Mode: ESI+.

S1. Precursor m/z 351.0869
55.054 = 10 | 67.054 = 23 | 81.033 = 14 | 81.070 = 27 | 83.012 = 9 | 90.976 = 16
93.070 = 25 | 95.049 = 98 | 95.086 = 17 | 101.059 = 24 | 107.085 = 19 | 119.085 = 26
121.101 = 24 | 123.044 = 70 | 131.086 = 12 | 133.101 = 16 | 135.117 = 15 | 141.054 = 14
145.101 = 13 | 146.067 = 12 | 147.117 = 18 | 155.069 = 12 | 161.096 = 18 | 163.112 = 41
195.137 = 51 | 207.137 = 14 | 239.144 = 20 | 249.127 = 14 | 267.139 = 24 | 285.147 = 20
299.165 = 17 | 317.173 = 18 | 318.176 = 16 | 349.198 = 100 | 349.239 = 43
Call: Composition C20H15O6+; not identified further. A better scan would help confirm this. It comes off at 269 s.

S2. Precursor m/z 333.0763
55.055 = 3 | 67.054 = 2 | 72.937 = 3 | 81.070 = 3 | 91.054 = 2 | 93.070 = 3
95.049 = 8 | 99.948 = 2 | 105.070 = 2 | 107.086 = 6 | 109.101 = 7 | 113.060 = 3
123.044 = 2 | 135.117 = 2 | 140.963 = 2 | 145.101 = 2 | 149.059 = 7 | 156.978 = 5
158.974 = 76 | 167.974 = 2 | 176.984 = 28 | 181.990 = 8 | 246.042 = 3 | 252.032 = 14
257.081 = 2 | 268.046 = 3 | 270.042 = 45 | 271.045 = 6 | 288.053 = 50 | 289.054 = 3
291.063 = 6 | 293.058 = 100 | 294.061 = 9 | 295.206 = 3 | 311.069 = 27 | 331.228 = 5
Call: Composition C20H13O5+; not identified further. A better scan would help confirm this. Much of the strong signal is not assigned to this ion. It comes off at 269 s.

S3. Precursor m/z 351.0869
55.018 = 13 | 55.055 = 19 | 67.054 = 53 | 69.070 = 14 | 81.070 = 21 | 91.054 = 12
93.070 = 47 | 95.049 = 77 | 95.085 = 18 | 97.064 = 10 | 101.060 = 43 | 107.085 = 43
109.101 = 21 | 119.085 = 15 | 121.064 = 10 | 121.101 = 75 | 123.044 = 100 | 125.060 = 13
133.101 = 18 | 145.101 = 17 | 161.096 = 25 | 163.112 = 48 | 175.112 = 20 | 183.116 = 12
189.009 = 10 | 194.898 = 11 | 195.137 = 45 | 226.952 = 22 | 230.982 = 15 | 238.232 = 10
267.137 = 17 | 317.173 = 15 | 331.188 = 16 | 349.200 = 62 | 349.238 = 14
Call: Ion formula probably C20H15O6+. A better scan would help confirm this. It comes off at 269 s.

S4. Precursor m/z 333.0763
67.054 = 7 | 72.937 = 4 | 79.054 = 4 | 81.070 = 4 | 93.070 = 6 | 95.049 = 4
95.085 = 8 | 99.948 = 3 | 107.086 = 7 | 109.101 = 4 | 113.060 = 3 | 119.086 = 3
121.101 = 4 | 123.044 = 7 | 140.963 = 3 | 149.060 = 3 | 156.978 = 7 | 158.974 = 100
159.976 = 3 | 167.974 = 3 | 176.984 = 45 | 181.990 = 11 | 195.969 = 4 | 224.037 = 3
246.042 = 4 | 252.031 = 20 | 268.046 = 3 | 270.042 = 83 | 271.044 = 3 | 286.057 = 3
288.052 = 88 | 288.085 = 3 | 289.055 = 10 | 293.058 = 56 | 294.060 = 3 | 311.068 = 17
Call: Composition C20H13O5+; not identified further. A better scan would help confirm this. Much of the strong signal is not assigned to this ion. It comes off at 269 s.

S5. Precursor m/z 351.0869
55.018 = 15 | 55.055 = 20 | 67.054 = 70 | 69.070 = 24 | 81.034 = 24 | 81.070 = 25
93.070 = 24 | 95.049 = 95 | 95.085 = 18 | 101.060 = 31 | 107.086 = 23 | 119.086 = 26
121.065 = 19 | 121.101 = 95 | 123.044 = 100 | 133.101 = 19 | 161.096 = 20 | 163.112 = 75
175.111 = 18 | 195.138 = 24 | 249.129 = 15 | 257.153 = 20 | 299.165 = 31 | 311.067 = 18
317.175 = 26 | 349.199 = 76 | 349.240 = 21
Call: Ion formula probably C20H15O6+. A better scan would help confirm this. It comes off at 269 s.

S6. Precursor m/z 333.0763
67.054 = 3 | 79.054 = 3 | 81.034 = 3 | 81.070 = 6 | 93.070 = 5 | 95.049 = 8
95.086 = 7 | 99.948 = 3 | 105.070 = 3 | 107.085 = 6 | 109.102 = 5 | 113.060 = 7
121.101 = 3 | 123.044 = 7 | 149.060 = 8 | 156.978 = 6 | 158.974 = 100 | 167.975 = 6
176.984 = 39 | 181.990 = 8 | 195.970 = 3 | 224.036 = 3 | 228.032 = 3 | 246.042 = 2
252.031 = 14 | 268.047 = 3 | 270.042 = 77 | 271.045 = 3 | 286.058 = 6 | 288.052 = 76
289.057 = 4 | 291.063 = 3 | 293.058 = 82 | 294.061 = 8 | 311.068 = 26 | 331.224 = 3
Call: Composition C20H13O5+; not identified further. A better scan would help confirm this. Much of the strong signal is not assigned to this ion. It comes off at 269 s.

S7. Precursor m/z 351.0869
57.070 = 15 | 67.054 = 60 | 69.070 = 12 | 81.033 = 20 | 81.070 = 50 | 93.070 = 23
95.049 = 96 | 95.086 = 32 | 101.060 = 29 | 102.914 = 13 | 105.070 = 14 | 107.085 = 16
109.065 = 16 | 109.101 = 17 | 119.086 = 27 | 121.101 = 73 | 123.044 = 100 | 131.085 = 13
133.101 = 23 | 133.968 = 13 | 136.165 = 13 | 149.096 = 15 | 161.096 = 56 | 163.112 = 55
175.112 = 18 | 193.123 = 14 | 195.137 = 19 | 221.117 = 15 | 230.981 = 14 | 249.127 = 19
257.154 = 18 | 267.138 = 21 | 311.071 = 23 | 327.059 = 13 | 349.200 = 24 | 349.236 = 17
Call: Ion formula probably C20H15O6+. A better scan would help confirm this. It comes off at 269 s.

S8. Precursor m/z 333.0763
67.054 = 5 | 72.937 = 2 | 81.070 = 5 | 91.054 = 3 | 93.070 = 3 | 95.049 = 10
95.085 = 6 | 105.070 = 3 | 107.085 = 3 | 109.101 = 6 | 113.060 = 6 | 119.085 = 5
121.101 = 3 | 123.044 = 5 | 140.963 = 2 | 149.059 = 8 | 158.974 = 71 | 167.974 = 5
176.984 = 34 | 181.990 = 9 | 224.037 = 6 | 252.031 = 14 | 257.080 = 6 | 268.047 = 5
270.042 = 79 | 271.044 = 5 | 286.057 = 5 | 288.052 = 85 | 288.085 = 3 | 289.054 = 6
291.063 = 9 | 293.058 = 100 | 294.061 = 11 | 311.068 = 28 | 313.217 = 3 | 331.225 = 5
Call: Composition C20H13O5+; not identified further. A better scan would help confirm this. Much of the strong signal is not assigned to this ion. It comes off at 269 s.

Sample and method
Source given for the study: Alternaria
Acquired on: Q Exactive
Sample: method: C18 reverse phase, positive ESI, Q Exactive; extract: ethyl acetate
Project: Chemical and Genetic Fungal Diversity
